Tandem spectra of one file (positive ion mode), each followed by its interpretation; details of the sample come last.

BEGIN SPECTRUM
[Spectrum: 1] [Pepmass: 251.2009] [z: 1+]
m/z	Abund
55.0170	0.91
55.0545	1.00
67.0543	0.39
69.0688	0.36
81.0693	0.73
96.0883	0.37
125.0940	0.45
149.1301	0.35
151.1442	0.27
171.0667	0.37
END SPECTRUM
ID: C16H27O2+; most likely C16H26O2 as [M+H]+. No structure assigned. tR 2.5 min.

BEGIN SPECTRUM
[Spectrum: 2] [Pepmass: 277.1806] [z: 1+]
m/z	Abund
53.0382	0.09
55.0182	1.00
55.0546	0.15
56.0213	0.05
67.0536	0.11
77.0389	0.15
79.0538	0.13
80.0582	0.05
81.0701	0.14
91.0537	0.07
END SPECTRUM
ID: C17H25O3+; most likely C17H24O3 as [M+H]+. No structure assigned. Estimated probability 0.76. tR 2.5 min.
Annotated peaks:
- m/z 53.0382 C4H5+
- m/z 55.0182 C3H3O+
- m/z 55.0546 C4H7+
- m/z 67.0536 C5H7+
- m/z 77.0389 C6H5+
- m/z 79.0538 C6H7+ loss of C11H18O3
- m/z 81.0701 C6H9+ loss of C11H16O3
- m/z 91.0537 C7H7+ loss of C10H18O3

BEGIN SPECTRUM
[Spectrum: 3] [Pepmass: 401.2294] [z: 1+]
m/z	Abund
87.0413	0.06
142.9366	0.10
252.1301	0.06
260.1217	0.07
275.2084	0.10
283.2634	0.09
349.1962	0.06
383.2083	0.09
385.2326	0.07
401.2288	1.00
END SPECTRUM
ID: Ion formula probably C22H34NaO5+. A better scan would help confirm this. tR 2.8 min.

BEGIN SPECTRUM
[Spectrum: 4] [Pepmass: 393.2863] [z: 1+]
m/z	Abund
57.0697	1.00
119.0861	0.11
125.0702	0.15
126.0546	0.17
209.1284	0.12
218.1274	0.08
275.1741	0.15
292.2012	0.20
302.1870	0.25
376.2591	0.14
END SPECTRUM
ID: [M+NH4]+ of C21H33N3O3; best candidate, uncertain: CC(C)(C)C(=O)Nc1cc(NC(=O)C(C)(C)C)cc(NC(=O)C(C)(C)C)c1. Estimated probability 0.68. tR 1.2 min.
Possible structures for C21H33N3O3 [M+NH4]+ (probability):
- CC(C)(C)C(=O)Nc1cc(NC(=O)C(C)(C)C)cc(NC(=O)C(C)(C)C)c1, p=0.68
- CC(C)(C)C(=O)Nc1cccc(NC(=O)C(C)(C)C)c1NC(=O)C(C)(C)C, p=0.04
- not listed, p=0.28
Annotated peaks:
- m/z 57.0697 C4H9+
- m/z 119.0861 C9H11+
- m/z 125.0702 C6H9N2O+
- m/z 126.0546 C6H8NO2+
- m/z 209.1284 C11H17N2O2+ loss of C10H20N2O
- m/z 218.1274 C12H16N3O+ loss of C9H21NO2
- m/z 275.1741 C16H23N2O2+ loss of C5H14N2O
- m/z 292.2012 C16H26N3O2+ loss of C5H11NO
- m/z 302.1870 C19H26O3+•
- m/z 376.2591 C21H34N3O3+ loss of NH3

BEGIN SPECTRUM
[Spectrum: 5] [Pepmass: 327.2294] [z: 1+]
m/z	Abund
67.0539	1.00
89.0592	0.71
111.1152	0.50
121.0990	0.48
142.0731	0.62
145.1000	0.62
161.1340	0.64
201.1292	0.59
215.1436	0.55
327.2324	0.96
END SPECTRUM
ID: Fragments with one fitting formula: 89.0592 C4H9O2+, 67.0539 C5H7+. Often a marker: 89.0592 (polyethylene glycol unit); isomers are possible. tR 3.1 min.

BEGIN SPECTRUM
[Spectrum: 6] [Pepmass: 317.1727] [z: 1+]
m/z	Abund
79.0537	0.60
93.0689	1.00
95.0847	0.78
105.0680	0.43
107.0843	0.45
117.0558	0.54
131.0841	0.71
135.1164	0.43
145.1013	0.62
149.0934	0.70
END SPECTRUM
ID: Fragments with one fitting formula: 145.1013 C11H13+, 135.1164 C10H15+, 95.0847 C7H11+, 93.0689 C7H9+, 79.0537 C6H7+. tR 1.9 min.

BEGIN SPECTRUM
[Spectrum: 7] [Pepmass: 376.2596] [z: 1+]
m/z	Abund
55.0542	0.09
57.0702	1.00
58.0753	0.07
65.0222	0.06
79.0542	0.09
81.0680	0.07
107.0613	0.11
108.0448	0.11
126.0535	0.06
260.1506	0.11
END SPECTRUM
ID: Ion formula probably C21H34N3O3+. Estimated probability 0.56. tR 1.2 min.
Annotated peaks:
- m/z 55.0542 C4H7+
- m/z 57.0702 C4H9+
- m/z 79.0542 C6H7+
- m/z 108.0448 C6H6NO+
- m/z 260.1506 C15H20N2O2+•

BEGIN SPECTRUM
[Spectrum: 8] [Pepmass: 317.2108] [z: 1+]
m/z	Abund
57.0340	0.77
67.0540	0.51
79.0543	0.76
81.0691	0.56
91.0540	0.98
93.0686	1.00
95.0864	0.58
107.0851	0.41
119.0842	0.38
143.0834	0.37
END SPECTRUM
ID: Ion formula C20H29O3+; adduct and structure open. Estimated probability 0.99. tR 2.7 min.
Annotated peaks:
- m/z 57.0340 C3H5O+
- m/z 67.0540 C5H7+
- m/z 79.0543 C6H7+
- m/z 81.0691 C6H9+
- m/z 91.0540 C7H7+
- m/z 95.0864 C7H11+
- m/z 107.0851 C8H11+

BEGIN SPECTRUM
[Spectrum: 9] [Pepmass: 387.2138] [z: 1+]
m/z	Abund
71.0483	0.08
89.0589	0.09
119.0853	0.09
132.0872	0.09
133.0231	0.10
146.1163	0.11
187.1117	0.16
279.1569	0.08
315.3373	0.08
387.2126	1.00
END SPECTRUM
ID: Ion formula probably C21H32NaO5+. tR 2.2 min.

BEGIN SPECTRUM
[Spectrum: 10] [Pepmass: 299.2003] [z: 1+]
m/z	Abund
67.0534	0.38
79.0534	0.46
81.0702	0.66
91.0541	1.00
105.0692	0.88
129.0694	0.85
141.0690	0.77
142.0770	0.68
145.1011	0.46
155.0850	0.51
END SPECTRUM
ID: Fragments with one fitting formula: 155.0850 C12H11+, 145.1011 C11H13+, 141.0690 C11H9+, 129.0694 C10H9+, 105.0692 C8H9+, 91.0541 C7H7+, 81.0702 C6H9+, 79.0534 C6H7+, 67.0534 C5H7+. Often a marker: 91.0541 (benzyl or tropylium); isomers are possible. tR 1.2 min.

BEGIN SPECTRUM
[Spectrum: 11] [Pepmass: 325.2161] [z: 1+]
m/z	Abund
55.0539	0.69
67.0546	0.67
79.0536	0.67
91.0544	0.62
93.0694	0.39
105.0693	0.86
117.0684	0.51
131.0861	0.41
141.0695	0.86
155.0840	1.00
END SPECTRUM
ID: Ion formula C22H29O2+; adduct and structure open. Estimated probability 1.00. tR 2.3 min.
Annotated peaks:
- m/z 55.0539 C4H7+
- m/z 67.0546 C5H7+
- m/z 79.0536 C6H7+
- m/z 91.0544 C7H7+
- m/z 93.0694 C7H9+
- m/z 105.0693 C8H9+
- m/z 131.0861 C10H11+ loss of C12H18O2
- m/z 141.0695 C11H9+ loss of C11H20O2

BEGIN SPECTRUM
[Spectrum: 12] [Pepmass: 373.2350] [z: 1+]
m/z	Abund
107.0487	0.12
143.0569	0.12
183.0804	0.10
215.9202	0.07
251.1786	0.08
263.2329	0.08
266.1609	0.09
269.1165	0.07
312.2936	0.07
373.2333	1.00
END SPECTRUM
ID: Ion formula probably C21H34NaO4+. tR 2.8 min.

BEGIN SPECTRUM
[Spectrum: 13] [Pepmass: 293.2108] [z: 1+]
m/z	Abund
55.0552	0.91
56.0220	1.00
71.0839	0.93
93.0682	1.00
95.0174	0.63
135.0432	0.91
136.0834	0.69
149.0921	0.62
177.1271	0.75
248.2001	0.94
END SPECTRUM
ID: Ion formula probably C18H29O3+. Some main peaks are unassigned, so the spectrum may be mixed. tR 2.9 min.

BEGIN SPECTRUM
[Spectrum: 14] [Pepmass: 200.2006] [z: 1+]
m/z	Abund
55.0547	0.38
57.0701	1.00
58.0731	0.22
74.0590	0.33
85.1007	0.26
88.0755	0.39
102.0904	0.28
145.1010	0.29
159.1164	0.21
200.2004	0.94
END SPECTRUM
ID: C12H26NO+; most likely C12H25NO as [M+H]+. No structure assigned. Estimated probability 0.90. tR 2.0 min.
Possible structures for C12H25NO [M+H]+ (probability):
- Dodecanamide, CCCCCCCCCCCC(N)=O, p=0.46
- not listed, p=0.54
Annotated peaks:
- m/z 55.0547 C4H7+ loss of C8H19NO
- m/z 57.0701 C4H9+ loss of C8H17NO
- m/z 85.1007 C6H13+ loss of C6H13NO
- m/z 88.0755 C4H10NO+ loss of C8H16
- m/z 102.0904 C5H12NO+ loss of C7H14
- m/z 200.2004 C12H26NO+ precursor

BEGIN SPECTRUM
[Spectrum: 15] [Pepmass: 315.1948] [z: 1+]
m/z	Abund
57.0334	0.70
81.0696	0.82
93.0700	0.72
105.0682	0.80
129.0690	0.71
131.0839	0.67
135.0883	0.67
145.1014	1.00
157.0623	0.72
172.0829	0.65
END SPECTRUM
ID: Fragments with one fitting formula: 145.1014 C11H13+, 129.0690 C10H9+, 93.0700 C7H9+, 81.0696 C6H9+, 57.0334 C3H5O+. tR 2.7 min.

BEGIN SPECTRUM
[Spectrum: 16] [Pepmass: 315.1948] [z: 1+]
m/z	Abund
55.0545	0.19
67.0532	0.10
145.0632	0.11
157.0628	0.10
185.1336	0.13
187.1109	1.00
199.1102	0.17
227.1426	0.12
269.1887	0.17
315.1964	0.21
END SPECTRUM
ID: C20H27O3+; most likely C20H26O3 as [M+H]+. No structure assigned. Estimated probability 0.80. tR 2.3 min.
Possible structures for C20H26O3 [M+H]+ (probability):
- CC(C)c1ccc2c(c1)C(=O)CC1C(C)(C(=O)O)CCCC21C, p=0.43
- CCc1c(C)ccc2c1C(=O)CC1C(C)(C(=O)O)CCCC21C, p=0.04
- not listed, p=0.53
Annotated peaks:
- m/z 55.0545 C4H7+
- m/z 187.1109 C13H15O+ loss of C7H12O2
- m/z 227.1426 C16H19O+ loss of C4H8O2
- m/z 269.1887 C19H25O+ loss of CH2O2
- m/z 315.1964 C20H27O3+ precursor

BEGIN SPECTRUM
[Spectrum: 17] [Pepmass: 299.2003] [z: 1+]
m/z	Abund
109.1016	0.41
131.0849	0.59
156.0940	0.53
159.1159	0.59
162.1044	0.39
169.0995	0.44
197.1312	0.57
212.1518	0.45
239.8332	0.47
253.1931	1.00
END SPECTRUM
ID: Ion formula probably C20H27O2+. tR 3.0 min.

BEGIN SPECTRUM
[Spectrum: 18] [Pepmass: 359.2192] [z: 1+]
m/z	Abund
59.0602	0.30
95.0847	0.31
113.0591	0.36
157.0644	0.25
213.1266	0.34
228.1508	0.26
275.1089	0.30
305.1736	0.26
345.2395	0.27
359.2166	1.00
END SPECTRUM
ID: Fragments with one fitting formula: 95.0847 C7H11+, 59.0602 C2H7N2+. Ranked ion formulas (unconfirmed): C17H31N2O6+ (score 0.13, explains 56%). tR 1.9 min.

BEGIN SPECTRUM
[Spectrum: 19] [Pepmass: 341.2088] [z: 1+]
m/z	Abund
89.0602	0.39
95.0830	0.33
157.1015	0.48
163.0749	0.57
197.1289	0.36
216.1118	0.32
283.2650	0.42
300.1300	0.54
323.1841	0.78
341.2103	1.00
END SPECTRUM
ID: Ion formula probably C20H30NaO3+. A better scan would help confirm this. tR 2.8 min.

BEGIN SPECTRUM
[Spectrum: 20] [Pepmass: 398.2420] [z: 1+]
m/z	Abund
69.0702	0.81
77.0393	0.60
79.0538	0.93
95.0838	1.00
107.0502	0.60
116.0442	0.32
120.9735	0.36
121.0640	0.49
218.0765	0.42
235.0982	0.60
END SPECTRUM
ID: Ion formula probably C21H33N3NaO3+. This ion alone may not settle the call. Estimated probability 0.69. tR 1.1 min.
Annotated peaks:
- m/z 69.0702 C5H9+
- m/z 77.0393 C6H5+
- m/z 79.0538 C6H7+
- m/z 121.0640 C8H9O+

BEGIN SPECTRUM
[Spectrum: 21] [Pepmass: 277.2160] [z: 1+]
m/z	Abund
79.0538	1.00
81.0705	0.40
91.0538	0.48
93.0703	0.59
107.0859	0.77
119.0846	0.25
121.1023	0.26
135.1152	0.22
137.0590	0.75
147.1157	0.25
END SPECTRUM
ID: Ion formula C18H29O2+; adduct and structure open. A better scan would help confirm this. Estimated probability 0.98. tR 2.1 min.
Annotated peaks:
- m/z 79.0538 C6H7+ loss of C12H22O2
- m/z 81.0705 C6H9+ loss of C12H20O2
- m/z 91.0538 C7H7+ loss of C11H22O2
- m/z 93.0703 C7H9+ loss of C11H20O2
- m/z 107.0859 C8H11+ loss of C10H18O2
- m/z 119.0846 C9H11+ loss of C9H18O2
- m/z 137.0590 C8H9O2+ loss of C10H20
- m/z 147.1157 C11H15+ loss of C7H14O2

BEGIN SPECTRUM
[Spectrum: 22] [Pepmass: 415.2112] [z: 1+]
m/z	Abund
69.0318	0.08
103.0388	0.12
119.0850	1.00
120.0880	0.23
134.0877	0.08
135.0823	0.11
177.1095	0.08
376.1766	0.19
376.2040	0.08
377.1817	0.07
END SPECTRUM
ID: C24H31O6+; most likely C24H30O6 as [M+H]+. No structure assigned. Estimated probability 0.78. tR 2.8 min.
Annotated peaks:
- m/z 103.0388 C4H7O3+
- m/z 119.0850 C9H11+

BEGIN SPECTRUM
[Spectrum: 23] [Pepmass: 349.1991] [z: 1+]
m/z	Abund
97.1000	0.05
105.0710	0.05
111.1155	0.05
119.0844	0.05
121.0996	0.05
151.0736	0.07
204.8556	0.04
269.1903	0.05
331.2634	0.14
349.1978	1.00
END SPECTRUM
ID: No annotation. tR 1.9 min.

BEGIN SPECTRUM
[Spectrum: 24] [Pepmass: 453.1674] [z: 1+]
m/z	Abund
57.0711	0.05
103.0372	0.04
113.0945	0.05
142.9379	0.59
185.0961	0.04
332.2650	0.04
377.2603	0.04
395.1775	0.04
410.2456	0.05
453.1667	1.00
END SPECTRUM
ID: Tentatively Dimethyldibenzylidene sorbitol, Cc1ccc(C2OC3COC(c4ccc(C)c(C)c4)OC3C(C(O)CO)O2)cc1C or a related isomer (C24H30O6, [M+K]+). A better scan would help confirm this. Estimated probability 0.67. tR 1.2 min.
Possible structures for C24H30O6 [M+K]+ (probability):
- Dimethyldibenzylidene sorbitol, Cc1ccc(C2OC3COC(c4ccc(C)c(C)c4)OC3C(C(O)CO)O2)cc1C, p=0.24
- not listed, p=0.76
Annotated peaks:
- m/z 142.9379 C2KO5+
- m/z 185.0961 C13H13O+
- m/z 453.1667 C24H30KO6+ precursor

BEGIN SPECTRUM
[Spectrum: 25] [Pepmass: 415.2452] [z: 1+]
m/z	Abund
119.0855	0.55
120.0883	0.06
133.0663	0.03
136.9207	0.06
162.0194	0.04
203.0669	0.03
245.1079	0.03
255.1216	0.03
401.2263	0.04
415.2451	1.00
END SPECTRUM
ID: Fragments with one fitting formula: 119.0855 C9H11+. tR 1.0 min.

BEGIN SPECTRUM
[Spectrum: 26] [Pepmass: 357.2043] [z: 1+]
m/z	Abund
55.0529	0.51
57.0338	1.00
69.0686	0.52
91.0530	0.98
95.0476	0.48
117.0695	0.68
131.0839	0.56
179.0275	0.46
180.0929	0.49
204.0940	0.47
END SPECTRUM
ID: Ion formula probably C20H30NaO4+. tR 1.4 min.

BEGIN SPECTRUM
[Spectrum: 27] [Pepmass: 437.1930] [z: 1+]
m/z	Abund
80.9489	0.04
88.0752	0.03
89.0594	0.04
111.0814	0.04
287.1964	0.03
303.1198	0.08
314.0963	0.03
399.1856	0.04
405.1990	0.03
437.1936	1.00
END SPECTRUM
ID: Ion formula probably C24H30NaO6+. A better scan would help confirm this. tR 2.3 min.

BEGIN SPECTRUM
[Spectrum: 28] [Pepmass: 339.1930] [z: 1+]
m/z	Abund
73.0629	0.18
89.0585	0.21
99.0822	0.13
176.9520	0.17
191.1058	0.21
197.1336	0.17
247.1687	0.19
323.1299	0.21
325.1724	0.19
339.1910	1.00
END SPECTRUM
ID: Not annotated. tR 2.7 min.

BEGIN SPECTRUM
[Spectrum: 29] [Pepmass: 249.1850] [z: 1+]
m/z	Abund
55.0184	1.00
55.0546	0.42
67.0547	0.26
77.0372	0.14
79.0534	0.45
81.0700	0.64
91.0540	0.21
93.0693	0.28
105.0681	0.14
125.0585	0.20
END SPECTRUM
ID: C16H25O2+; most likely C16H24O2 as [M+H]+. No structure assigned. Estimated probability 0.82. tR 2.0 min.
Annotated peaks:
- m/z 55.0184 C3H3O+ loss of C13H22O
- m/z 55.0546 C4H7+ loss of C12H18O2
- m/z 67.0547 C5H7+ loss of C11H18O2
- m/z 79.0534 C6H7+ loss of C10H18O2
- m/z 81.0700 C6H9+ loss of C10H16O2
- m/z 91.0540 C7H7+ loss of C9H18O2
- m/z 93.0693 C7H9+ loss of C9H16O2

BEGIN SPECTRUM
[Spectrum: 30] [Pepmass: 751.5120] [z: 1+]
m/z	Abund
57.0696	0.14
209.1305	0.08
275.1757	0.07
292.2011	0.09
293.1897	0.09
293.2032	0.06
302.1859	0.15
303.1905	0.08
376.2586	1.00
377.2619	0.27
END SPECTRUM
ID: Ion formula probably C42H67N6O6+. Estimated probability 0.81. tR 1.1 min.
Annotated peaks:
- m/z 57.0696 C4H9+
- m/z 275.1757 C16H23N2O2+
- m/z 292.2011 C16H26N3O2+
- m/z 293.1897 C21H25O+
- m/z 302.1859 C17H24N3O2+
- m/z 303.1905 C14H27N2O5+
- m/z 376.2586 C21H34N3O3+

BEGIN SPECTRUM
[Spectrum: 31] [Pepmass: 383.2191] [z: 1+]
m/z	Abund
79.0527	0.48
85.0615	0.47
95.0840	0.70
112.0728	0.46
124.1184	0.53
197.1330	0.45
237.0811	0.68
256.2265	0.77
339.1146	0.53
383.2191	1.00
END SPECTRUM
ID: No confident match or formula. tR 1.2 min.

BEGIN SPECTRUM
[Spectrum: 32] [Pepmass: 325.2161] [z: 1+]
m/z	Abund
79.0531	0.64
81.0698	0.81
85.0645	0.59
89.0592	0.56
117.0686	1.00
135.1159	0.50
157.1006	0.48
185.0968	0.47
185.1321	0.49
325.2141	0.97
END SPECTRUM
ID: Ion formula probably C22H29O2+. tR 1.5 min.

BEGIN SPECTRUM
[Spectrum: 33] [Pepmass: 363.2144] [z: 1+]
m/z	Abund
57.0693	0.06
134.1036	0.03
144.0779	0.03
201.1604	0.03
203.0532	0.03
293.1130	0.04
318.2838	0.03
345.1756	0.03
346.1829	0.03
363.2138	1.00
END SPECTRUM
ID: Ion formula probably C19H32NaO5+. A better scan would help confirm this. tR 2.5 min.

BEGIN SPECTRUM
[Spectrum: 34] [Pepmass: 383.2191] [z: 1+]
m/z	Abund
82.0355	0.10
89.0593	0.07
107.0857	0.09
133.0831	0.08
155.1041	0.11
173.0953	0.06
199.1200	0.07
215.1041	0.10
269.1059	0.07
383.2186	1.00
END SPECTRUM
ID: Ion formula probably C22H32NaO4+. tR 2.1 min.

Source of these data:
Sample origin: Tunicata
MS platform: 6545 Q-TOF LC/MS
Preparation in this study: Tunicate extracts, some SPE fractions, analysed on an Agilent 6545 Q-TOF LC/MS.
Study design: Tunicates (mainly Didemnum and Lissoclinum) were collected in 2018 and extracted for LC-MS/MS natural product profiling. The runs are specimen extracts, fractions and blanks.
Method: Agilent 6545 Q-TOF LC/MS
Material: tunicate
Study: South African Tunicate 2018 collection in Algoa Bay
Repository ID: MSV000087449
